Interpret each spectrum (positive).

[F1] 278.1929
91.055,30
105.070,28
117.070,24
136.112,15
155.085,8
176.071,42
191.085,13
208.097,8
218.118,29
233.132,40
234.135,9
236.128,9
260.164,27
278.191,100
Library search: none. Formula: undetermined. By mass alone: 117.070 C9H9+, 105.070 C8H9+, 91.055 C7H7+. Commonly read as 91.055 (benzyl or tropylium), though other structures fit. Retention time: 236 s.

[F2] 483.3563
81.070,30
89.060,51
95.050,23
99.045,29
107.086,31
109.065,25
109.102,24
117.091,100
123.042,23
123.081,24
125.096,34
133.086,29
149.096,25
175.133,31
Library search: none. Formula: undetermined. By mass alone: 125.096 C8H13O+, 117.091 C6H13O2+, 89.060 C4H9O2+. Commonly read as 89.060 (polyethylene glycol unit), though other structures fit. Retention time: 240 s.

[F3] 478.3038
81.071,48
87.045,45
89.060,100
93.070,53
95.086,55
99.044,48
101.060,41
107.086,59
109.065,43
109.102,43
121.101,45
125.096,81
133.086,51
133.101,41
Fragment formulas: 125.096 C8H13O+, 89.060 C4H9O2+. Best ion formula, uncertain: C23H44NO9+. Retention time: 245 s.

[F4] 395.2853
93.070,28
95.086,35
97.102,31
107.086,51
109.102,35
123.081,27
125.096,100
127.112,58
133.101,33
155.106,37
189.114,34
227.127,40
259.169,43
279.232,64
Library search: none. Formula: undetermined. By mass alone: 127.112 C8H15O+, 125.096 C8H13O+, 107.086 C8H11+. Retention time: 246 s.

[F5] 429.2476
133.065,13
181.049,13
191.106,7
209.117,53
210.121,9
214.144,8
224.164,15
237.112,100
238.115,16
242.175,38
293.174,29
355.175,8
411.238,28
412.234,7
Peaks explained: 411.238 C22H35O7+, 293.174 C17H25O4+, 237.112 C13H17O4+, 209.117 C12H17O3+. C22H37O8+; most likely C22H36O8 as [M+H]+. No structure assigned. Retention time: 247 s.

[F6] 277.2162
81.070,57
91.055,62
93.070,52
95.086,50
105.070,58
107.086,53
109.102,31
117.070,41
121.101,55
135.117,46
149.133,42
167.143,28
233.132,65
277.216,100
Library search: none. Formula: undetermined. By mass alone: 105.070 C8H9+, 91.055 C7H7+, 81.070 C6H9+. Commonly read as 91.055 (benzyl or tropylium), though other structures fit. Retention time: 248 s.

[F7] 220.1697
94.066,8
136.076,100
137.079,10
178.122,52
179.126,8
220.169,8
Assigned ions: 178.122 C11H16NO+, 136.076 C8H10NO+, 94.066 C6H8N+. [M+H]+ of C14H21NO, probably N-[2,6-di(propan-2-yl)phenyl]acetamide, CC(=O)Nc1c(C(C)C)cccc1C(C)C. Class: Benzene and substituted derivatives. Retention time: 248 s.
Structure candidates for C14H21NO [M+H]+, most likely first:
0.77 N-[2,6-di(propan-2-yl)phenyl]acetamide, CC(=O)Nc1c(C(C)C)cccc1C(C)C
0.23 not listed

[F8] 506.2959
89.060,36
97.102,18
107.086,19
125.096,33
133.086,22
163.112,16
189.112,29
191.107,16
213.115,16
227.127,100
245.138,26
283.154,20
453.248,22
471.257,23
Peaks explained: 453.248 C24H37O8+, 245.138 C12H21O5+, 227.127 C12H19O4+, 189.112 C9H17O4+, 125.096 C8H13O+, 89.060 C4H9O2+. C24H44NO10+; most likely C24H40O10 as [M+NH4]+. No structure assigned. Retention time: 250 s.

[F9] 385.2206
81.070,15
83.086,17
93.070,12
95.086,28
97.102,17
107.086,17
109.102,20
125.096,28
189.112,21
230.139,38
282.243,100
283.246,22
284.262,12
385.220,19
Best ion formula, uncertain: C20H33O7+. Another ion of the same compound would help confirm this. Retention time: 250 s.

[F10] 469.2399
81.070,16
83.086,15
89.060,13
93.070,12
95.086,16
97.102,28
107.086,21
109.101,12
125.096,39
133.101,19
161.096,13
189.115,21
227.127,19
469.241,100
Best ion formula, uncertain: C22H38NaO9+. Retention time: 252 s.

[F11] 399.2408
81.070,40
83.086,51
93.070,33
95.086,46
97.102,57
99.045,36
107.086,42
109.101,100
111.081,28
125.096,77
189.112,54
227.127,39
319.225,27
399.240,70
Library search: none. Formula candidates: C18H39O7S+ (score 0.46, explains 83%). By mass alone: 125.096 C8H13O+, 109.101 C8H13+, 97.102 C7H13+. Retention time: 252 s.

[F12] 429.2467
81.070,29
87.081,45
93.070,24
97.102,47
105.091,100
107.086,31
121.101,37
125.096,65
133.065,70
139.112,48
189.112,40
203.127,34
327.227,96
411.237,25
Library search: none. Formula: undetermined. Neutral losses: H2O to 411.237. By mass alone: 125.096 C8H13O+, 105.091 C5H13O2+, 97.102 C7H13+. Retention time: 253 s.

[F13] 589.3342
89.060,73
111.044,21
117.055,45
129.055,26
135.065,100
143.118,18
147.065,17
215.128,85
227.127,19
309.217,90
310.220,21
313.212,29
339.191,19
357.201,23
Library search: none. Formula: undetermined. By mass alone: 129.055 C6H9O3+, 117.055 C5H9O3+, 89.060 C4H9O2+. Commonly read as 89.060 (polyethylene glycol unit), though other structures fit. Retention time: 253 s.

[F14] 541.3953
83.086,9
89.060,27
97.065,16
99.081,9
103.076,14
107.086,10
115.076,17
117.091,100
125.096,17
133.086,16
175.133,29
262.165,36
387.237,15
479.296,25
Assigned ions: 175.133 C9H19O3+, 117.091 C6H13O2+. Tentatively PPG (9), CC(O)COC(C)COC(C)COC(C)COC(C)COC(C)COC(C)COC(C)COC(C)CO or a related isomer (C27H56O10, [M+H]+). Retention time: 254 s.
Structure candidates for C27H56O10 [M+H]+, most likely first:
0.32 PPG (9), CC(O)COC(C)COC(C)COC(C)COC(C)COC(C)COC(C)COC(C)COC(C)CO
0.68 not listed

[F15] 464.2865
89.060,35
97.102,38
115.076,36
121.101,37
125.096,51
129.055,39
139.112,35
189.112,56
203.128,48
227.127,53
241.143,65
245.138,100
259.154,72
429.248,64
Fragment formulas: 259.154 C13H23O5+, 245.138 C12H21O5+, 241.143 C13H21O4+. Best ion formula, uncertain: C22H42NO9+. Retention time: 254 s.

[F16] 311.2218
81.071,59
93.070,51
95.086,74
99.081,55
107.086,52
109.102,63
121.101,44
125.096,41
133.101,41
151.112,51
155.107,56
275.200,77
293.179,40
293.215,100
Main product ions: 275.200 C18H27O2+, 95.086 C7H11+. Composition C18H31O4+; not identified further. Retention time: 254 s.

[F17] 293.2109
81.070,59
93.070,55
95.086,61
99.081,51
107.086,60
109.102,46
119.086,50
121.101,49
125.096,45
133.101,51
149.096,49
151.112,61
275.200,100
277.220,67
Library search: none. Formula: undetermined. By mass alone: 151.112 C10H15O+, 107.086 C8H11+, 95.086 C7H11+. Retention time: 255 s.

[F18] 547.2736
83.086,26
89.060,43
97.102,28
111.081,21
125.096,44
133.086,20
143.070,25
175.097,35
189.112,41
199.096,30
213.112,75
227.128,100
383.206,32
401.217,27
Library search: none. Formula candidates: C26H43O12+ (score 0.57, explains 100%). Top candidate: [M+H]+ of C26H42O12. Assuming C26H43O12+: assigned ions: 227.128 C12H19O4+, 213.112 C11H17O4+. Neutral losses: C6H10O4 to 401.217. Retention time: 255 s.

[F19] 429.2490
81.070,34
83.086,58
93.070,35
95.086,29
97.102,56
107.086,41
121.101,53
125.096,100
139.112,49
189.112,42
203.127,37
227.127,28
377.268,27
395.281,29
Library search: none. Formula candidates: C22H37O8+ (score 0.70, explains 79%); C23H33N4O4+ (score 0.30, explains 83%). Assuming C22H37O8+: peaks explained: 189.112 C9H17O4+, 139.112 C9H15O+, 125.096 C8H13O+, 121.101 C9H13+, 97.102 C7H13+, 83.086 C6H11+. Retention time: 259 s.

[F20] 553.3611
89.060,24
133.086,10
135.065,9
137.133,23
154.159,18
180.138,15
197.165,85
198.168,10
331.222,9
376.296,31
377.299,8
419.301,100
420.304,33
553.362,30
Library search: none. Formula candidates: C26H54N2O8P+ (score 0.53, explains 89%). Top candidate: [M+H]+ of C26H53N2O8P. Assuming C26H54N2O8P+: assigned ions: 197.165 C11H21N2O+, 89.060 C4H9O2+. Retention time: 260 s.

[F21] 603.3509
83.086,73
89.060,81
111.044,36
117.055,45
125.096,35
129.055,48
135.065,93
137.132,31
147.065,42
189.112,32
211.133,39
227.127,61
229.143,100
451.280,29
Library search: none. Formula: undetermined. By mass alone: 129.055 C6H9O3+, 89.060 C4H9O2+, 83.086 C6H11+. Commonly read as 89.060 (polyethylene glycol unit), though other structures fit. Retention time: 262 s.

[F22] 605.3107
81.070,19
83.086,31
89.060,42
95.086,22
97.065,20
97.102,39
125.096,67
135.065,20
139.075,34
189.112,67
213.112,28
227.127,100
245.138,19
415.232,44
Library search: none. Formula candidates: C36H45O8+ (score 0.69, explains 96%). Top candidate: [M+H]+ of C36H44O8. Assuming C36H45O8+: fragments: 227.127 C12H19O4+, 189.112 C9H17O4+, 125.096 C8H13O+. Retention time: 262 s.

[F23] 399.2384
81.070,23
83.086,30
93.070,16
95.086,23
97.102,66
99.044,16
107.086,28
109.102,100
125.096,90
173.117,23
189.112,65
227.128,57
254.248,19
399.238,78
Assigned ions: 125.096 C8H13O+, 109.102 C8H13+, 97.102 C7H13+. C21H35O7+; most likely C21H34O7 as [M+H]+. No structure assigned. Retention time: 263 s.

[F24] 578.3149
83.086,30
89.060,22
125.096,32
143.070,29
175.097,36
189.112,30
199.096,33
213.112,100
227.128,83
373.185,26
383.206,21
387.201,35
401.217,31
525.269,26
Peaks explained: 227.128 C12H19O4+, 213.112 C11H17O4+, 175.097 C8H15O4+. Best ion formula, uncertain: C27H48NO12+. Retention time: 264 s.

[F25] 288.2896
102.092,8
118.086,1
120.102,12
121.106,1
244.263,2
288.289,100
Peaks explained: 120.102 C5H14NO2+, 102.092 C5H12NO+. Tentatively dodecyl-bis(2-hydroxyethyl)-methylazanium, CCCCCCCCCCCC[N+](C)(CCO)CCO or a related isomer (C17H38NO2, [M]+). Class: Organonitrogen compounds. Retention time: 268 s.
Structure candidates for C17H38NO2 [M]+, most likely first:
0.54 dodecyl-bis(2-hydroxyethyl)-methylazanium, CCCCCCCCCCCC[N+](C)(CCO)CCO
0.46 not listed

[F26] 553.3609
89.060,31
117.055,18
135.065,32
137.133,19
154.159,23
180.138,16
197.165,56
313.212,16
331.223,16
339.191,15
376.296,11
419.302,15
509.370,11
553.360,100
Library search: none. Formula: undetermined. By mass alone: 154.159 C10H20N+, 137.133 C10H17+, 89.060 C4H9O2+. Commonly read as 89.060 (polyethylene glycol unit), though other structures fit. Retention time: 271 s.

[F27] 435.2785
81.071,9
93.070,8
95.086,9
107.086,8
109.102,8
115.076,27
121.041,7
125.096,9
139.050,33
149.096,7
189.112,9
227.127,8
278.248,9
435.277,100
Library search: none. Formula: undetermined. By mass alone: 139.050 C6H7N2O2+, 125.096 C8H13O+, 115.076 C6H11O2+. Retention time: 275 s.

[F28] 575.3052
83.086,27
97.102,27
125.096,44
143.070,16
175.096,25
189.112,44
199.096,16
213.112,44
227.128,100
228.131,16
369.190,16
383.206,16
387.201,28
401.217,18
Best ion formula, uncertain: C28H47O12+. Retention time: 275 s.

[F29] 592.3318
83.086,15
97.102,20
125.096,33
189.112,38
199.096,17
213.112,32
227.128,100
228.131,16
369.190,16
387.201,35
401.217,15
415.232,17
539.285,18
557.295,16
Peaks explained: 227.128 C12H19O4+, 189.112 C9H17O4+. Best ion formula, uncertain: C28H50NO12+. Retention time: 276 s.

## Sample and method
Mass spectrometer: Q Exactive
Study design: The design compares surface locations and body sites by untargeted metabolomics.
Run details: run type: blank
Dataset: MS Human habitat Group 3
